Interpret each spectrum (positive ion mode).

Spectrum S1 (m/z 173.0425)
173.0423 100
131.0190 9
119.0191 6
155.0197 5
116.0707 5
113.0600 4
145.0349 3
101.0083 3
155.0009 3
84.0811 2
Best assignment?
Not annotated. Observed at 0.3 min.

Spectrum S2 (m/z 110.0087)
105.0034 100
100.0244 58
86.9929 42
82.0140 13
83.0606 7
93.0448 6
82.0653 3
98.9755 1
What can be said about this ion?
Likely magnesium adduct ion: MgC3H4NO2+. Observed at 0.3 min.

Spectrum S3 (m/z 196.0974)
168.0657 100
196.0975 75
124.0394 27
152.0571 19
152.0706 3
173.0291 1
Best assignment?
Mass differences fit C2H4 to 168.0657. Fragment formulas: 168.0657 C8H10NO3+, 124.0394 C6H6NO2+. C10H14NO3+; most likely C10H14NO3 as [M]+. No structure assigned. Observed at 0.3 min.
Chance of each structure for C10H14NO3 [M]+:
- CCOC(=O)c1ccc[n+](CCO)c1 (in silico) 0.17
- CCOC(=O)c1cc[n+](CCO)cc1 (in silico) 0.04
- something else 0.79

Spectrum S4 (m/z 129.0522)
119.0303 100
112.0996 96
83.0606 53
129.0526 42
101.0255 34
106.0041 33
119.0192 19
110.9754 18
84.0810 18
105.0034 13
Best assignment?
By mass alone: 83.0606 C4H7N2+. Observed at 0.3 min.

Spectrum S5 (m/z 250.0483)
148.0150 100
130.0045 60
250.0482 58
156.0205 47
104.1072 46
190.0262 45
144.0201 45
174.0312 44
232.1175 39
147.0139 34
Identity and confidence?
Mass differences fit C2H4O2 to 190.0262. Observed at 0.4 min.

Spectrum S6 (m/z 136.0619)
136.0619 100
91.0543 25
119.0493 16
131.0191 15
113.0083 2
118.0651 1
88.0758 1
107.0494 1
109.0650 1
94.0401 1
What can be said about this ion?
Ion formula C5H6N5+; adduct and structure open. Observed at 0.4 min.

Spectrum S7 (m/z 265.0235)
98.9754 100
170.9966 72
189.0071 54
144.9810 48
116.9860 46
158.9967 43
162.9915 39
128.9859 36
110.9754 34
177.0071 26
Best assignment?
Likely calcium adduct ion: CaC7H13O8+. Observed at 0.4 min.

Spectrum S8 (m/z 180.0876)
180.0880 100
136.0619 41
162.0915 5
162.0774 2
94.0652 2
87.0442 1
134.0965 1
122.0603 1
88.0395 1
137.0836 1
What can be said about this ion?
Peaks explained: 162.0774 C7H8N5+, 136.0619 C5H6N5+. Best ion formula, uncertain: C7H10N5O+. Observed at 0.4 min.
Chance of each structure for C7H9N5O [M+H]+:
- 2-(6-aminopurin-9-yl)ethanol, Nc1ncnc2c1ncn2CCO 0.29
- 2-(6-imino-7H-purin-1-yl)ethanol, N=c1c2[nH]cnc2ncn1CCO 0.11
- something else 0.60

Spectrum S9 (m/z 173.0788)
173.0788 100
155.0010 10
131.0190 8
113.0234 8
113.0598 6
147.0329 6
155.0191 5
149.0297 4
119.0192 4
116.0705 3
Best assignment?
By mass alone: 116.0705 C5H10NO2+, 113.0234 C5H5O3+. Observed at 0.4 min.

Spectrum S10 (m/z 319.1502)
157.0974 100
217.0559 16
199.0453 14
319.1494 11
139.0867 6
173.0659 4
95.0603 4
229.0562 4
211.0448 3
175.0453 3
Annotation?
Mass differences fit C6H10O5 to 157.0974. Fragments: 157.0974 C7H13N2O2+, 139.0867 C7H11N2O+. Best ion formula, uncertain: C13H23N2O7+. Observed at 0.4 min.

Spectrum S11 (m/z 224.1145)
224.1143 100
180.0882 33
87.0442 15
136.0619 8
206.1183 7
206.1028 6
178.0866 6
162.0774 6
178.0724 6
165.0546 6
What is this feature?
Mass differences fit H2O to 206.1028, C2H6O to 178.0724. Best ion formula, uncertain: C9H14N5O2+. This scan alone may not settle the call. Observed at 0.4 min.

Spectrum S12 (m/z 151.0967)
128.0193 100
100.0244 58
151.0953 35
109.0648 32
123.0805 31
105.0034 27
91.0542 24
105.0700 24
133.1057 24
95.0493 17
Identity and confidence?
Best ion formula, uncertain: C6H15O4+. Much of the strong signal is not assigned to this ion. Observed at 0.4 min.

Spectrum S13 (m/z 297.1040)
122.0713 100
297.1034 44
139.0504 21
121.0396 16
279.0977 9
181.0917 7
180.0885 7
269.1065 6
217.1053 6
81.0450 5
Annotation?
By mass alone: 139.0504 C6H7N2O2+, 81.0450 C4H5N2+. Observed at 0.5 min.

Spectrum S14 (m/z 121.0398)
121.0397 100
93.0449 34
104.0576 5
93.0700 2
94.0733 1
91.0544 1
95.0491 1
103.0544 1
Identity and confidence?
Mass differences fit CO to 93.0449. C6H5N2O+; most likely C6H4N2O as [M+H]+. No structure assigned. Observed at 0.5 min.

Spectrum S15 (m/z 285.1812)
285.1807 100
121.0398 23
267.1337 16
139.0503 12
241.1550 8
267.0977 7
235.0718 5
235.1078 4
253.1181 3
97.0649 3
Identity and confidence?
Best ion formula, uncertain: C14H25N2O4+. Another ion of the same compound would help confirm this. Observed at 0.5 min.

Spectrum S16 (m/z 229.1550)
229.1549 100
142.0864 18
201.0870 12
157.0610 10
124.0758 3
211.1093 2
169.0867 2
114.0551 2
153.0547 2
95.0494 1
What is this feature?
Best ion formula, uncertain: C11H21N2O3+. Observed at 0.5 min.

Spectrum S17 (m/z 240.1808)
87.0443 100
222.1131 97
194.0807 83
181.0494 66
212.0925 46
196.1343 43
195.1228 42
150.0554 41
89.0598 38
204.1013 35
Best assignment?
Mass differences fit C2H7N to 195.1228. Ion formula C10H26NO5+; adduct and structure open. This scan alone may not settle the call. Observed at 0.5 min.

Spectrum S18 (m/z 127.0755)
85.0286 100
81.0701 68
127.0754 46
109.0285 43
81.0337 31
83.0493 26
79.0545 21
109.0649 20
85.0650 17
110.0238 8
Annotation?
Mass differences fit H2O to 109.0649, C3H6 to 85.0286, CH2O2 to 81.0701, C2H6O to 81.0337. Peaks explained: 85.0286 C4H5O2+, 81.0701 C6H9+, 81.0337 C5H5O+. C7H11O2+; most likely C7H10O2 as [M+H]+. No structure assigned. Observed at 0.5 min.
Chance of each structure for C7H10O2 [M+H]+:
- 2-oxohept-3-enal, CCCC=CC(=O)C=O 0.09
- 5-propylfuran-3-one, CCCC1=CC(=O)CO1 0.06
- 2-propylbut-2-enedial, CCCC(C=O)=CC=O 0.04
- 4-oxohept-2-enal, CCCC(=O)C=CC=O 0.04
- something else 0.77

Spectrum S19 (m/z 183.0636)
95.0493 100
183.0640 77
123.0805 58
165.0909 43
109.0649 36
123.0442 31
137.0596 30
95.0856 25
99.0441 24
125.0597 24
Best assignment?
By mass alone: 125.0597 C7H9O2+, 123.0805 C8H11O+, 123.0442 C7H7O2+, 109.0649 C7H9O+, 99.0441 C5H7O2+, 95.0856 C7H11+, 95.0493 C6H7O+. Observed at 0.5 min.

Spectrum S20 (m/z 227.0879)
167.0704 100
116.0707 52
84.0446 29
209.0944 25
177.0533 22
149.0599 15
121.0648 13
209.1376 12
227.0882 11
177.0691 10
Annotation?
Best ion formula, uncertain: C9H16NaO5+. Observed at 0.6 min.

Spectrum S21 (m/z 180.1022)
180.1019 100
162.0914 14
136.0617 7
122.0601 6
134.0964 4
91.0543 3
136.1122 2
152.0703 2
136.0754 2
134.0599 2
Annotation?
Mass differences fit H2O to 162.0914, C2H4 to 152.0703, CO2 to 136.1122, CH2O2 to 134.0964. Peaks explained: 162.0914 C10H12NO+, 122.0601 C7H8NO+. C10H14NO2+; most likely C10H13NO2 as [M+H]+. No structure assigned. Observed at 0.6 min.
Chance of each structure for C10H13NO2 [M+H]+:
- Maltoxazine, O=C1CCC2=C1N1CCCC1OC2 0.06
- CC(O)=C1CC(=O)C2=C1CCCN2 0.04
- something else 0.90

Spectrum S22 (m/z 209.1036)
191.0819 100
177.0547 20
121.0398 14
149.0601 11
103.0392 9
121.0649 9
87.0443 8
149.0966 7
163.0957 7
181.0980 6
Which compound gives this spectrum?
By mass alone: 149.0966 C10H13O+, 103.0392 C4H7O3+, 87.0443 C4H7O2+. Observed at 0.6 min.

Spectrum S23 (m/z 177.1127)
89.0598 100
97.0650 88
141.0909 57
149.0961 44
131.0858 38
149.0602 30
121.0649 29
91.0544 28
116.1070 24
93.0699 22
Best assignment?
Possibly a dimer of the ion at 89.0598. Mass differences fit 2 H2O to 141.0909. By mass alone: 116.1070 C6H14NO+, 89.0598 C4H9O2+. Observed at 0.6 min.

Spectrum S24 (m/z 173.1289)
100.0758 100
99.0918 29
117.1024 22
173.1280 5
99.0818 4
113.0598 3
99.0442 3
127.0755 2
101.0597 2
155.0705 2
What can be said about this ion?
Fragments: 100.0758 C5H10NO+, 99.0918 C5H11N2+. Tentatively N-[2-(propanoylamino)ethyl]propanamide, CCC(=O)NCCNC(=O)CC (C8H16N2O2, [M+H]+). Class: Carboxylic acids and derivatives. Observed at 0.6 min.
Chance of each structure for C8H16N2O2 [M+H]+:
- N-[2-(propanoylamino)ethyl]propanamide, CCC(=O)NCCNC(=O)CC 0.53
- something else 0.47

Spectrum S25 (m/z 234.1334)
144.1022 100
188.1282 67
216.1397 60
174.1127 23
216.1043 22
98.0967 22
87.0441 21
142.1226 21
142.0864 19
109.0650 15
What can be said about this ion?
Mass differences fit CH2O2 to 188.1282, C2H4O2 to 174.1127. Best ion formula, uncertain: C10H20NO5+. This scan alone may not settle the call. Observed at 0.6 min.

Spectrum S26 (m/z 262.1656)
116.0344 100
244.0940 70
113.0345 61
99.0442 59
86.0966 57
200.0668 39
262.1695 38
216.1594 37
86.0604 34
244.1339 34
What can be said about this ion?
Mass differences fit CH2O2 to 216.1594. Main product ions: 216.1594 C11H22NO3+, 116.0344 C4H6NO3+, 99.0442 C5H7O2+, 86.0966 C5H12N+, 86.0604 C4H8NO+. Best ion formula, uncertain: C12H24NO5+. Class: Carboxylic acids and derivatives. Observed at 0.7 min.

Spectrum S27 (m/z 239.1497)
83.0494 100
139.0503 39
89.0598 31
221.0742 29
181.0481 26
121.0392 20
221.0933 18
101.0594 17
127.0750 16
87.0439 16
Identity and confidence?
Tentatively pentaethylene glycol, OCCOCCOCCOCCOCCO (C10H22O6, [M+H]+). This scan alone may not settle the call. Observed at 0.7 min.
Chance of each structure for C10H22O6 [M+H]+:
- pentaethylene glycol, OCCOCCOCCOCCOCCO 0.69
- something else 0.31

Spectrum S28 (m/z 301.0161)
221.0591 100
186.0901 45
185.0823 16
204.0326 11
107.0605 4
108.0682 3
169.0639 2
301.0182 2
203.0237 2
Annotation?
Mass differences fit SO3 to 221.0591. Tentative formulas, best first: C10H10ClN4O3S+, score 0.42. Observed at 0.7 min.

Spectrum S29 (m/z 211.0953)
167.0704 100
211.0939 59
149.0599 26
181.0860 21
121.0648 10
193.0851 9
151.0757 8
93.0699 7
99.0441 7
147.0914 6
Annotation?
Best ion formula, uncertain: C9H16NaO4+. The call may need more than this one scan. Observed at 0.7 min.

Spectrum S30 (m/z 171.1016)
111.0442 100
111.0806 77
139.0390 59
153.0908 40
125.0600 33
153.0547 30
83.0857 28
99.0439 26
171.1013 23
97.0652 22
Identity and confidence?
Mass differences fit H2O to 153.0908, C2H6O to 125.0600, C2H4O2 to 111.0806. Assigned ions: 153.0908 C9H13O2+, 125.0600 C7H9O2+, 111.0806 C7H11O+, 111.0442 C6H7O2+. C9H15O3+; most likely C9H14O3 as [M+H]+. No structure assigned. Observed at 0.7 min.

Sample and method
Study organism: Homo sapiens
Acquired on: Q Exactive
Sample: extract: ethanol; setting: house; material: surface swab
Project: Homechem LCMS data
Repository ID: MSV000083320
